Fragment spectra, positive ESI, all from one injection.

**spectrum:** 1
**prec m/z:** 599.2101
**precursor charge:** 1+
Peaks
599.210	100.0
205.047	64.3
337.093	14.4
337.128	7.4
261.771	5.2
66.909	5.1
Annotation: Ion formula probably C29H36NaO12+. Confidence 0.50. Eluted at 4.5 min.
Annotated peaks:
599.210 precursor
337.093 C16H17O8+
205.047 C9H10NaO4+

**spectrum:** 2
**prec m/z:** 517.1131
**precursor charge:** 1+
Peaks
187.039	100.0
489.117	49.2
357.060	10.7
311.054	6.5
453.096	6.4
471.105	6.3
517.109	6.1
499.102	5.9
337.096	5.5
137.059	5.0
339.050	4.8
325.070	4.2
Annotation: Losses from the precursor: CO to 489.117. Tentative formulas, best first: C28H21O10+ (82% of fragment height). Under C28H21O10+: fragment formulas: 499.102 C28H19O9+, 489.117 C27H21O9+, 453.096 C27H17O7+, 357.060 C18H13O8+, 339.050 C18H11O7+, 325.070 C18H13O6+, 311.054 C17H11O6+, 187.039 C11H7O3+, 137.059 C8H9O2+. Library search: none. Eluted at 4.1 min.

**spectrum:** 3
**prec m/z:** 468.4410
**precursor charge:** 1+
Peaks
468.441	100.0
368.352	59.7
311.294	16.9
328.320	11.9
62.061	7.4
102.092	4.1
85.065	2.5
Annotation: Likely CCCCCCCCCCCCCCCCCC(=O)OCCN1C(C)(C)CC(O)CC1(C)C or a close isomer (C29H57NO3, [M+H]+). Likely class: Fatty Acyls. Confidence 0.71. Eluted at 7.6 min.
Candidates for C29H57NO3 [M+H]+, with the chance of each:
CCCCCCCCCCCCCCCCCC(=O)OCCN1C(C)(C)CC(O)CC1(C)C, p=0.71
something else, p=0.29
Annotated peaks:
468.441 precursor
368.352 C23H46NO2+
328.320 C20H42NO2+
311.294 C20H39O2+
102.092 C5H12NO+
85.065 C5H9O+
62.061 C2H8NO+

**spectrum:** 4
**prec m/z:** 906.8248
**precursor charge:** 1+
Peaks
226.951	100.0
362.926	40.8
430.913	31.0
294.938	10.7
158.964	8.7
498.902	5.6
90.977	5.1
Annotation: Reads as salt cluster ion (C13H13O26Na14+). Confidence 0.90. Eluted at 1.8 min.

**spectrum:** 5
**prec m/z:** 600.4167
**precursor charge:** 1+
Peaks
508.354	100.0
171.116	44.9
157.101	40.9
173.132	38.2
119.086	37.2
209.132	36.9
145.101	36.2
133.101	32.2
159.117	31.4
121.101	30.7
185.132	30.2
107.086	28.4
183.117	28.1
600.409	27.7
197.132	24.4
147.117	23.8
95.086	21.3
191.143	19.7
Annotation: Low-mass fragments fit 173.132 C13H17+, 171.116 C13H15+, 159.117 C12H15+, 157.101 C12H13+, 147.117 C11H15+, 145.101 C11H13+, 133.101 C10H13+, 121.101 C9H13+, 119.086 C9H11+, 107.086 C8H11+, 95.086 C7H11+. Tentative formulas, best first: C36H59NO4P+ (100% of fragment height). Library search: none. Eluted at 7.8 min.

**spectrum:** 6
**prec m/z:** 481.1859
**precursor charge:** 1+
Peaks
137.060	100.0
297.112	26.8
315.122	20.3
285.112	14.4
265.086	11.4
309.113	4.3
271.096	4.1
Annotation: Ion formula probably C27H29O8+. Confidence 0.86. Eluted at 4.1 min.
Annotated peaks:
315.122 C18H19O5+
309.113 C19H17O4+
297.112 C18H17O4+
285.112 C17H17O4+
271.096 C16H15O4+
265.086 C17H13O3+
137.060 C8H9O2+

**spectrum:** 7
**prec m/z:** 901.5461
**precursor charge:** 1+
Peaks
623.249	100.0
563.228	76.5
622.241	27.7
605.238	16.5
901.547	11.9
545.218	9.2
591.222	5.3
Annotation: Tentatively C=CC1=C(C)C2=NC1=CC1=NC(=C(CC)C1=CO)C=c1[nH]c3c(c1C)C(=O)C(O)(C(=O)OC)C=3C1=NC(=C2)C(C)C1CCC(=O)OCC=C(C)CCCC(C)CCCC(C)CCCC(C)C or a related isomer (C55H72N4O7, [M+H]+). Confidence 0.51. Eluted at 7.7 min.
Candidates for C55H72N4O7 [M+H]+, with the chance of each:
C=CC1=C(C)C2=NC1=CC1=NC(=C(CC)C1=CO)C=c1[nH]c3c(c1C)C(=O)C(O)(C(=O)OC)C=3C1=NC(=C2)C(C)C1CCC(=O)OCC=C(C)CCCC(C)CCCC(C)CCCC(C)C, p=0.51
something else, p=0.49
Annotated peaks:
901.547 precursor
623.249 C35H35N4O7+
622.241 C35H34N4O7+•
605.238 C35H33N4O6+
591.222 C34H31N4O6+
563.228 C33H31N4O5+
545.218 C33H29N4O4+

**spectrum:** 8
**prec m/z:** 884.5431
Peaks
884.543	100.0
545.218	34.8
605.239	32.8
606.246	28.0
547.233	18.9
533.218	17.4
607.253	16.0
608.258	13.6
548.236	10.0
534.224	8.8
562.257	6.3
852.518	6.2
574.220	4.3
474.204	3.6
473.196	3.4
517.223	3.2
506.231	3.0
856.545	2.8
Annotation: Ion formula probably C55H71N4O6+. What was isolated is the M+1 isotope of that ion. Confidence 0.64. Eluted at 7.8 min.

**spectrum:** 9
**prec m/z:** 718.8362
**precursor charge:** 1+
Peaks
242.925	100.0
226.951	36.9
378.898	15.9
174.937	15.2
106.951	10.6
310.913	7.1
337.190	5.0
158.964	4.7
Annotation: Reads as salt cluster ion (C10H10O20Na10K+). Confidence 0.83. Eluted at 1.8 min.

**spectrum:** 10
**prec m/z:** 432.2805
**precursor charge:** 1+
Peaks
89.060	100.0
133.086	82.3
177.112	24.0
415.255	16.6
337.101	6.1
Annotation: Likely Nonaethylene glycol, OCCOCCOCCOCCOCCOCCOCCOCCOCCO (C18H38O10, [M+NH4]+). Confidence 0.87. Eluted at 3.9 min.
Candidates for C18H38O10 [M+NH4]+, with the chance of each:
Nonaethylene glycol, OCCOCCOCCOCCOCCOCCOCCOCCOCCO, p=0.87
something else, p=0.13
Annotated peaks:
415.255 C18H39O10+
177.112 C8H17O4+
133.086 C6H13O3+
89.060 C4H9O2+

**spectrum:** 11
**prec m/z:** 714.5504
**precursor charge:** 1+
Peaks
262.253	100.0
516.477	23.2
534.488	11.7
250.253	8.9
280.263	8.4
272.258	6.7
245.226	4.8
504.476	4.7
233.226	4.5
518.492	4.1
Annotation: A weak lead: HexCer 34:2;O3, C40H75NO9, [M+H]+. Confidence 0.51. Eluted at 8.2 min.
Annotated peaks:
534.488 C34H64NO3+
518.492 C34H64NO2+
516.477 C34H62NO2+
504.476 C33H62NO2+
280.263 C18H34NO+
272.258 C16H34NO2+
262.253 C18H32N+
250.253 C17H32N+
245.226 C18H29+
233.226 C17H29+

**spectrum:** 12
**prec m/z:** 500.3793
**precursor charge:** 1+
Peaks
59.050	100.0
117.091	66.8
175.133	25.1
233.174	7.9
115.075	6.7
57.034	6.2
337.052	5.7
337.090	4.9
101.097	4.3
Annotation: Likely PPG (8), CC(O)COC(C)COC(C)COC(C)COC(C)COC(C)COC(C)COC(C)CO (C24H50O9, [M+NH4]+). Likely class: Organooxygen compounds. Confidence 0.72. Eluted at 6.7 min.
Candidates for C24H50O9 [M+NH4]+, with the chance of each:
PPG (8), CC(O)COC(C)COC(C)COC(C)COC(C)COC(C)COC(C)COC(C)CO, p=0.72
CC(O)COC(C)COC(C)COC(C)COCC(C)OCC(C)OCC(C)OCC(C)O, p=0.06
something else, p=0.22
Annotated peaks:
233.174 C12H25O4+
175.133 C9H19O3+
117.091 C6H13O2+
115.075 C6H11O2+
101.097 C6H13O+
59.050 C3H7O+
57.034 C3H5O+

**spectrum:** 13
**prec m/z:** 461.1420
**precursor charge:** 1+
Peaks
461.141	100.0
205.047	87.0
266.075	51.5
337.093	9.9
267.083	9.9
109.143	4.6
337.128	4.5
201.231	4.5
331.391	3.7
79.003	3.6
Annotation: Ion C21H26NaO10+, likely [M+Na]+ of C21H26O10; structure open. Confidence 0.87. Eluted at 4.1 min.
Candidates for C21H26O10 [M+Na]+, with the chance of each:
COc1cc(C(=O)C(CO)Oc2c(OC)cc(C(O)C(O)CO)cc2OC)ccc1O (in silico), p=0.23
something else, p=0.77
Annotated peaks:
461.141 precursor
337.093 C16H17O8+
267.083 C11H16NaO6+
266.075 C11H15NaO6+•
205.047 C9H10NaO4+
79.003 CH3O4+

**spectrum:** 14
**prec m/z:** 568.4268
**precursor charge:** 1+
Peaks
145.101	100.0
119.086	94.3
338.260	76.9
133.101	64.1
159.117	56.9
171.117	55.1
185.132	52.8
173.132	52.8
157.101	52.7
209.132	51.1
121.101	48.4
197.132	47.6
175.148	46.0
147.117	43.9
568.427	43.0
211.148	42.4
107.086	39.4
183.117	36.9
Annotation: Low-mass fragments fit 173.132 C13H17+, 171.117 C13H15+, 159.117 C12H15+, 157.101 C12H13+, 147.117 C11H15+, 145.101 C11H13+, 133.101 C10H13+, 121.101 C9H13+, 119.086 C9H11+, 107.086 C8H11+. Tentative formulas, best first: C38H54N3O+ (100% of fragment height). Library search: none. Eluted at 7.9 min.

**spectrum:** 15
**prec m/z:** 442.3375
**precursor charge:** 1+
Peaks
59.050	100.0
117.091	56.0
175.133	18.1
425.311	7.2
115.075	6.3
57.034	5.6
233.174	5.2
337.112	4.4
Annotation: Likely PPG (7), CC(O)COC(C)COC(C)COC(C)COC(C)COC(C)COC(C)CO (C21H44O8, [M+NH4]+). Likely class: Organooxygen compounds. Confidence 0.85. Eluted at 6.2 min.
Candidates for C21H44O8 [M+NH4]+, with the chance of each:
PPG (7), CC(O)COC(C)COC(C)COC(C)COC(C)COC(C)COC(C)CO, p=0.85
CC(O)COCC(C)OCC(C)OCC(C)OCC(C)OCC(C)OCC(C)O, p=0.03
something else, p=0.12
Annotated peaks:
425.311 C21H45O8+
233.174 C12H25O4+
175.133 C9H19O3+
117.091 C6H13O2+
115.075 C6H11O2+
59.050 C3H7O+
57.034 C3H5O+

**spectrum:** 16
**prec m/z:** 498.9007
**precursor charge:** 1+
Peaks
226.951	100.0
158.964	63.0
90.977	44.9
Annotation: Reads as salt cluster ion (C7H3O10F6Na6+). Confidence 0.96. Eluted at 1.8 min.

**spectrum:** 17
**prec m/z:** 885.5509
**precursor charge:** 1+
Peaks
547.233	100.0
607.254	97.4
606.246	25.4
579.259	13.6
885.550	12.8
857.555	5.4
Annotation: Tentatively Pheophytin-b, C=Cc1c(C)c2cc3nc(c4c5[nH]c(cc6nc(cc1[nH]2)C(C=O)=C6CC)c(C)c5C(=O)C4C(=O)OC)C(CCC(=O)OCC=C(C)CCCC(C)CCCC(C)CCCC(C)C)C3C or a related isomer (C55H72N4O6, [M+H]+). Likely class: Tetrapyrroles and derivatives. Confidence 0.67. Eluted at 7.5 min.
Candidates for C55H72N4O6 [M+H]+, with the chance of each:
Pheophytin-b, C=Cc1c(C)c2cc3nc(c4c5[nH]c(cc6nc(cc1[nH]2)C(C=O)=C6CC)c(C)c5C(=O)C4C(=O)OC)C(CCC(=O)OCC=C(C)CCCC(C)CCCC(C)CCCC(C)C)C3C, p=0.67
something else, p=0.33
Annotated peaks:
885.550 precursor
857.555 C54H73N4O5+
607.254 C35H35N4O6+
606.246 C35H34N4O6+•
579.259 C34H35N4O5+
547.233 C33H31N4O4+

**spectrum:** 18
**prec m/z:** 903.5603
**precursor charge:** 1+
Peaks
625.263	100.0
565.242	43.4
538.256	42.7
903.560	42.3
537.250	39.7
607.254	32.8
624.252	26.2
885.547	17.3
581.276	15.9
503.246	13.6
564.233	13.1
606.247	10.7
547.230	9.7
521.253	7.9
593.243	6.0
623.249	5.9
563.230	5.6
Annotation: Tentatively C=Cc1c(C)c2cc3nc(c4c5nc(cc6[nH]c(cc1[nH]2)c(C)c6CC)C(C)=C5C(=O)OC4(O)C(=O)OC)C(CCC(=O)OCC=C(C)CCCC(C)CCCC(C)CCCC(C)C)C3C or a related isomer (C55H74N4O7, [M+H]+). Likely class: Tetrapyrroles and derivatives. Confidence 0.62. Eluted at 8.0 min.
Candidates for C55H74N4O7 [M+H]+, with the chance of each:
C=Cc1c(C)c2cc3nc(c4c5nc(cc6[nH]c(cc1[nH]2)c(C)c6CC)C(C)=C5C(=O)OC4(O)C(=O)OC)C(CCC(=O)OCC=C(C)CCCC(C)CCCC(C)CCCC(C)C)C3C, p=0.62
something else, p=0.38
Annotated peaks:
903.560 precursor
625.263 C35H37N4O7+
623.249 C35H35N4O7+
607.254 C35H35N4O6+
606.247 C37H36NO7+
593.243 C34H33N4O6+
581.276 C34H37N4O5+
565.242 C33H33N4O5+
563.230 C33H31N4O5+
538.256 C29H36N3O7+
537.250 C32H33N4O4+

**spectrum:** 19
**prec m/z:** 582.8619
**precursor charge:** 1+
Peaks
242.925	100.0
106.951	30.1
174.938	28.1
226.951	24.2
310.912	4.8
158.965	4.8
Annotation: Likely inorganic or metal-containing ion. Confidence 0.80. Eluted at 1.8 min.

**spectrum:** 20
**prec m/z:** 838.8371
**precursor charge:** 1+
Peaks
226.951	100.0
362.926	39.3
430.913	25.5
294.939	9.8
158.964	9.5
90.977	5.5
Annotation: Reads as salt cluster ion (C12H8O20F6Na11+). Confidence 0.89. Eluted at 1.8 min.

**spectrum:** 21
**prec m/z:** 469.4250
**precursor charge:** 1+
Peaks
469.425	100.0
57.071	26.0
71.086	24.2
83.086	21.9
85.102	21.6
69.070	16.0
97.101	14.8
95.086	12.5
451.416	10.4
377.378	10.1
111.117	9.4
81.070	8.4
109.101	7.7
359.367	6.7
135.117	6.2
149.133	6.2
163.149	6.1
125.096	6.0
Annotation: Likely the lipid MG 26:1 (C29H56O4, [M+H]+). Confidence 0.83. Eluted at 7.4 min.
Annotated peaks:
469.425 precursor
451.416 C29H55O3+
377.378 C26H49O+
359.367 C26H47+
163.149 C12H19+
149.133 C11H17+
135.117 C10H15+
125.096 C8H13O+
111.117 C8H15+
109.101 C8H13+
97.101 C7H13+
95.086 C7H11+
85.102 C6H13+
83.086 C6H11+
81.070 C6H9+
71.086 C5H11+
69.070 C5H9+
57.071 C4H9+

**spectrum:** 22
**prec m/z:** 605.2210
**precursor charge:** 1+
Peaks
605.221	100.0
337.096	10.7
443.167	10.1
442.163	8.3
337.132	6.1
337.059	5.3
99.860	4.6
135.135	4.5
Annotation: Ion formula probably C28H38NaO13+. This scan alone may not settle the call. Eluted at 4.4 min.

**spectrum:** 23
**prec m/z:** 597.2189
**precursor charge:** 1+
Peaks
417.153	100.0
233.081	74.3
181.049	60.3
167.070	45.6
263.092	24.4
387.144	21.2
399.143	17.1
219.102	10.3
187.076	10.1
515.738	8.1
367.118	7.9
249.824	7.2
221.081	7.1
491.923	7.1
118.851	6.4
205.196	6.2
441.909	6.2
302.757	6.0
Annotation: Tentatively COc1cc(C(=O)C2COC(c3cc(OC)c(OC4OC(CO)C(O)C(O)C4O)c(OC)c3)C2CO)cc(OC)c1O or a related isomer (C28H36O14, [M+H]+). Likely class: Lignan glycosides. Confidence 0.51. Eluted at 4.4 min.
Annotated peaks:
417.153 C22H25O8+
399.143 C22H23O7+
387.144 C21H23O7+
263.092 C14H15O5+
233.081 C13H13O4+
221.081 C12H13O4+
219.102 C13H15O3+
205.196 C15H25+
187.076 C12H11O2+
181.049 C9H9O4+
167.070 C9H11O3+

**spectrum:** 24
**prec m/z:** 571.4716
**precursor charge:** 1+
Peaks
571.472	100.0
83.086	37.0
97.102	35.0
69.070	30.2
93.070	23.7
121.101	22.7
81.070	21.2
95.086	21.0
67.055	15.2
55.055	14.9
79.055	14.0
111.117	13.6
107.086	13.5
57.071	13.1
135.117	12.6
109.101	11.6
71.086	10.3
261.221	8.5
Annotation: Ion formula probably C37H63O4+. Eluted at 7.7 min.
Annotated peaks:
571.472 precursor
261.221 C18H29O+
135.117 C10H15+
121.101 C9H13+
111.117 C8H15+
109.101 C8H13+
107.086 C8H11+
97.102 C7H13+
95.086 C7H11+
93.070 C7H9+
83.086 C6H11+
81.070 C6H9+
79.055 C6H7+
71.086 C5H11+
69.070 C5H9+
67.055 C5H7+
57.071 C4H9+
55.055 C4H7+

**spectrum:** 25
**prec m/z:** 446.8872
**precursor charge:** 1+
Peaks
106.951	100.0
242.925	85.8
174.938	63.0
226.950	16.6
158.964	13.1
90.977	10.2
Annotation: Likely inorganic or metal-containing ion. Confidence 0.80. Eluted at 1.8 min.

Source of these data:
Species: Caryota urens
Mass spectrometer: Orbitrap Fusion
Sample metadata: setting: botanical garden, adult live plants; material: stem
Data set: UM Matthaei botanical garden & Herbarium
Tags: Plant peptides
